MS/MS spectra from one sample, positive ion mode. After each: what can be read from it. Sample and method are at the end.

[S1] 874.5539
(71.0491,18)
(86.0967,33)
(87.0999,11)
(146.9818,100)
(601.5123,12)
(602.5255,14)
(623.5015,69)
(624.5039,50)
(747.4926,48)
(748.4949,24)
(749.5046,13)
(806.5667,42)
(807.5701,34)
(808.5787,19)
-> Small ions: 86.0967 C5H12N+, 71.0491 C4H7O+. Retention 21.2 min.

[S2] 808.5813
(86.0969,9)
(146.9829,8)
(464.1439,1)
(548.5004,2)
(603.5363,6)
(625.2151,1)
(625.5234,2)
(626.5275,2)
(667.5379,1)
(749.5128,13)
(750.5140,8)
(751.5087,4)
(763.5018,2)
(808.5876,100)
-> Ion formula C44H84NNaO8P+; adduct and structure open. Retention 17.6 min.

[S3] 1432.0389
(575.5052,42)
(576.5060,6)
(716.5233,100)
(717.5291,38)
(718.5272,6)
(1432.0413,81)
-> Best ion formula, uncertain: C78H149N2O16P2+. Another ion of the same compound would help confirm this. Much of the strong signal is not assigned to this ion. Retention 19.3 min.

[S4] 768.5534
(72.0809,14) C4H10N+
(170.0578,33) C4H13NO4P+
(599.5070,100) C42H65NO+•
(600.5101,48)
(601.5107,13)
(768.5554,10) C43H79NO8P+ precursor
-> Tentatively CCCCCC=CCC=CCCCCCCCC(=O)OCC(COP(=O)(O)OCCN(C)C)OC(=O)CCCCCCCC=CCC=CCCCCC or a related isomer (C43H78NO8P, [M+H]+). Likely class: Glycerophospholipids. Retention 18.7 min.
Ranked candidates for C43H78NO8P [M+H]+: CCCCCC=CCC=CCCCCCCCC(=O)OCC(COP(=O)(O)OCCN(C)C)OC(=O)CCCCCCCC=CCC=CCCCCC 0.61 | not listed 0.39

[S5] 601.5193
(55.0536,69) C4H7+
(57.0320,69)
(67.0534,51) C5H7+
(81.0713,55)
(93.0692,100) C7H9+
(98.0678,17)
(121.0670,17)
-> Best ion formula, uncertain: C39H69O4+. Retention 20.6 min.

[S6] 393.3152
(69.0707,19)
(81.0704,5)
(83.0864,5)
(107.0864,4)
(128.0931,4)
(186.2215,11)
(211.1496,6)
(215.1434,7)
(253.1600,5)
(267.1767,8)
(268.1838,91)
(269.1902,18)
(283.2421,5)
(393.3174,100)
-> Best ion formula, uncertain: C28H41O+. This scan alone may not settle the call. Retention 17.4 min.

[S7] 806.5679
(86.0966,6) C5H12N+
(93.0688,1)
(107.0836,1)
(146.9817,6) C2H5NaO4P+
(465.2306,1)
(601.5168,2) C37H70NaO4+
(623.5004,7)
(624.5038,3)
(747.4933,18) C41H73NaO8P+ (loss of C3H9N)
(748.4971,6)
(749.4972,2)
(806.5679,100) C44H82NNaO8P+ precursor
-> Best ion formula, uncertain: C44H82NNaO8P+. Likely class: Glycerophospholipids. Retention 21.1 min.

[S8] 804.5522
(86.0965,5) C5H12N+
(146.9810,6) C2H5NaO4P+
(264.2408,1)
(465.2339,1)
(599.5026,1)
(621.4841,9)
(622.4905,2)
(622.5289,1) C36H74NNaO3P+ (loss of C8H6O5)
(623.4861,1)
(745.4764,11) C41H71NaO8P+ (loss of C3H9N)
(746.4789,7)
(747.4827,2)
(747.5317,1)
(804.5511,100) C44H80NNaO8P+ precursor
-> Ion formula C44H80NNaO8P+; adduct and structure open. Likely class: Glycerophospholipids. Retention 18.1 min.

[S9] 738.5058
(120.9660,7)
(145.9987,1) C2H6NNaO3P+
(164.0081,29) C2H8NNaO4P+
(276.2674,2)
(340.2819,2) C18H39NNaO3+
(575.5009,5) C35H68NaO4+ (loss of C4H6NO4P)
(576.5070,1)
(597.4852,10) C37H66NaO4+ (loss of C2H8NO4P)
(598.4858,4)
(599.5024,6) C37H68NaO4+ (loss of C2H6NO4P)
(600.5083,3)
(695.4626,11) C37H69NaO8P+ (loss of C2H5N)
(696.4659,6)
(738.5049,100) C39H74NNaO8P+ precursor
-> Tentatively the lipid PE 34:2 (C39H74NO8P, [M+Na]+). This scan alone may not settle the call. Retention 19.4 min.

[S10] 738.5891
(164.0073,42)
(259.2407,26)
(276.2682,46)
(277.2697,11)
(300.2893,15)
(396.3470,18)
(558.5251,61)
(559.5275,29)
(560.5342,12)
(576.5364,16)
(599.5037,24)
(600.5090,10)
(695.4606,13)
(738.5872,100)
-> Losses from the precursor: C6H10O5 to 576.5364, C6H12O6 to 558.5251. Retention 19.2 min.

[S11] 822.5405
(110.1034,9)
(143.1161,21)
(181.0726,6) C9H11NO3+•
(189.0531,10)
(223.0833,7) C11H13NO4+•
(391.0359,8)
(601.5273,4)
(639.4734,2)
(763.4655,32) C44H69NaO7P+ (loss of C3H9N)
(764.4645,24) C43H68NNaO7P+ (loss of C4H10)
(765.4754,3)
(766.7104,3)
(782.5811,3)
(822.5409,100) C47H78NNaO7P+ precursor
-> Best ion formula, uncertain: C47H78NNaO7P+. This scan alone may not settle the call. Retention 21.1 min.

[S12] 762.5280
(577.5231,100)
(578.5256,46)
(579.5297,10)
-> Ion formula C40H77NO10P+; adduct and structure open. Retention 19.3 min.

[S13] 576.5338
(56.0493,19) C3H6N+
(60.0442,18) C2H6NO+
(95.0862,16) C7H11+
(147.1152,18)
(259.2420,45) C19H31+
(276.2680,100) C19H34N+
(277.2501,20)
(277.2713,41)
(294.2780,28)
(300.2886,52)
(396.3484,20) C24H46NO3+ (loss of C13H24)
(397.3510,16)
(558.5236,37) C37H68NO2+ (loss of H2O)
(559.5272,22)
-> Ion C37H70NO3+, likely [M+H]+ of C37H69NO3; structure open. Retention 19.0 min.

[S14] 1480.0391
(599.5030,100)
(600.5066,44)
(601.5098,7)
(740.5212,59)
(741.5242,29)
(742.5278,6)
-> Ion formula C82H149N2O16P2+; adduct and structure open. Another ion of the same compound would help confirm this. Much of the strong signal is not assigned to this ion. Retention 17.9 min.

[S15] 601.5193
(55.0542,100) C4H7+
(57.0695,9) C4H9+
(67.0545,85) C5H7+
(69.0698,44) C5H9+
(79.0540,55) C6H7+
(81.0694,53) C6H9+
(82.0727,15)
(83.0852,26) C6H11+
(93.0703,26) C7H9+
(94.0718,9)
(95.0848,41) C7H11+
(96.0892,12)
(109.1009,13) C8H13+
(135.1170,10) C10H15+
-> Ion C39H69O4+, likely [M+H-H2O]+ of C39H70O5; structure open. Likely class: Glycerolipids. Retention 20.0 min.

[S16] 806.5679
(71.0729,6)
(83.0850,5) C6H11+
(86.0964,37) C5H12N+
(95.0853,8) C7H11+
(146.9813,100) C2H5NaO4P+
(601.5173,17) C37H70NaO4+
(602.5218,13)
(623.5017,42)
(624.5045,29)
(625.5060,6)
(747.4941,14) C41H73NaO8P+ (loss of C3H9N)
(748.4938,9)
-> Ion C44H82NNaO8P+, likely [M+Na]+ of C44H82NO8P; structure open. Likely class: Glycerophospholipids. Retention 20.5 min.

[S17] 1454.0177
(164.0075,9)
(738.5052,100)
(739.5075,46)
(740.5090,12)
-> Best ion formula, uncertain: C78H148N2NaO16P2+. Another ion of the same compound would help confirm this. Much of the strong signal is not assigned to this ion. Retention 19.4 min.

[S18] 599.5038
(67.0542,9) C5H7+
(69.0695,7) C5H9+
(93.0690,8) C7H9+
(95.0847,29) C7H11+
(109.0995,10)
(111.1173,6) C8H15+
(123.1160,7) C9H15+
(135.1169,8) C10H15+
(149.1314,9)
(151.1463,6)
(177.1114,7)
(263.2363,23) C18H31O+
(319.2661,7)
(599.5031,100) C39H67O4+ precursor
-> Best ion formula, uncertain: C39H67O4+. Retention 18.6 min.

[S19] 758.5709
(184.0734,100) C5H15NO4P+
(185.0760,10)
(758.5693,47) C42H81NO8P+ precursor
-> Tentatively the lipid PC 34:2 (C42H80NO8P, [M+H]+). Retention 20.2 min.

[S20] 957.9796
(55.0537,6) C4H7+
(57.0695,21) C4H9+
(69.0700,13) C5H9+
(97.1016,12) C7H13+
(111.1176,8) C8H15+
(112.0756,6) C6H10NO+
(155.1317,6)
(186.2217,64) C12H28N+
(211.1291,6)
(268.2996,45) C18H38N+
(269.3163,7)
(479.4920,100)
(480.4934,34)
(481.4992,16)
-> Ion C62H125N4O2+, likely [2M+H]+ of C31H62N2O; structure open. Another ion of the same compound would help confirm this. Retention 21.5 min.

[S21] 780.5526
(86.0960,10) C5H12N+
(146.9797,15)
(184.0734,100)
(597.4809,5)
(721.4760,15)
(722.4823,8)
(780.5519,91) C42H80NNaO8P+ precursor
-> Best ion formula, uncertain: C42H80NNaO8P+. Likely class: Glycerophospholipids. Retention 20.0 min.

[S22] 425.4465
(57.0703,11) C4H9+
(58.0741,1)
(71.0859,6) C5H11+
(72.0888,1)
(85.0998,4)
(186.2202,14)
(187.2256,2)
(188.2296,1)
(214.2525,19) C14H32N+
(215.2552,3)
(324.3235,2)
(425.4457,100) C27H57N2O+ precursor
-> Tentatively 1-dodecyl-3-tetradecylurea, CCCCCCCCCCCCCCNC(=O)NCCCCCCCCCCCC or a related isomer (C27H56N2O, [M+H]+). This scan alone may not settle the call. Retention 19.4 min.
Ranked candidates for C27H56N2O [M+H]+: 1-dodecyl-3-tetradecylurea, CCCCCCCCCCCCCCNC(=O)NCCCCCCCCCCCC 0.56 | not listed 0.44

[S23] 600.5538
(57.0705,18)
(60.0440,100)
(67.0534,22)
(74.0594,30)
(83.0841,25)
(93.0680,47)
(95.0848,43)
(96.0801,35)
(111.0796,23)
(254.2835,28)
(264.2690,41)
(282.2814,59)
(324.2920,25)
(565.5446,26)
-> Small ions: 60.0440 C2H6NO+. Retention 20.9 min.

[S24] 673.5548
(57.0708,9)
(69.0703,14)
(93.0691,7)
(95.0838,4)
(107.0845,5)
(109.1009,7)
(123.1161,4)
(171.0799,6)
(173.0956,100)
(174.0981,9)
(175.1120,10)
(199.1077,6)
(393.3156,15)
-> Small ions: 109.1009 C8H13+, 69.0703 C5H9+. Retention 21.5 min.

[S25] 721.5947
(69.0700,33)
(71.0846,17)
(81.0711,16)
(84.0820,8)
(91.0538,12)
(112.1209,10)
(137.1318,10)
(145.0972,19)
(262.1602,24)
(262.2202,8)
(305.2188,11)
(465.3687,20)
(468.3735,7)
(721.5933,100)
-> Small ions: 145.0972 C6H13N2O2+, 69.0700 C5H9+. Retention 21.9 min.

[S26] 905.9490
(57.0705,14) C4H9+
(71.0853,9) C5H11+
(85.1006,7) C6H13+
(158.1894,4) C10H24N+
(186.2212,25) C12H28N+
(187.2249,5)
(214.2522,15) C14H32N+
(242.2843,19) C16H36N+
(243.2879,5)
(453.4777,100) C29H61N2O+
(454.4810,41)
(455.4833,7)
-> Best ion formula, uncertain: C58H121N4O2+. Retention 21.4 min.

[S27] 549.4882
(57.0701,42) C4H9+
(69.0705,9) C5H9+
(71.0854,12) C5H11+
(81.0702,5) C6H9+
(83.0860,10) C6H11+
(85.1010,8) C6H13+
(93.0687,8)
(95.0841,12)
(97.1004,10) C7H13+
(107.0857,5) C8H11+
(123.1146,5)
(184.0749,9)
(239.2394,13)
(549.4872,100) C35H65O4+ precursor
-> Best ion formula, uncertain: C35H65O4+. This spectrum alone may not be enough to confirm it. Retention 18.8 min.

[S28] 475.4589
(131.0513,9)
(186.2210,32) C12H28N+
(223.9317,8)
(229.1453,7)
(343.2982,2)
(475.4606,100) C29H60N2NaO+ precursor
-> Ion C29H60N2NaO+, likely [M+Na]+ of C29H60N2O; structure open. Another ion of the same compound would help confirm this. Retention 21.4 min.

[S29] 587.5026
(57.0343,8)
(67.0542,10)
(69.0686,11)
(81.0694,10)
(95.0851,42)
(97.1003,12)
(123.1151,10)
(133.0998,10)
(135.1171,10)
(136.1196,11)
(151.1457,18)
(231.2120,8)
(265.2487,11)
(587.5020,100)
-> Small ions: 135.1171 C10H15+, 67.0542 C5H7+. Retention 18.4 min.

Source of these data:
Sample origin: Tolypocladium inflatum
MS platform: 6545 Q-TOF LC/MS
Preparation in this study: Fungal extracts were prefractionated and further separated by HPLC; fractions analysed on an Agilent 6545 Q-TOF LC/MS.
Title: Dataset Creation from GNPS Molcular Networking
Tags: fungi, peptaibols, peptaibiotics, tolypocladamide
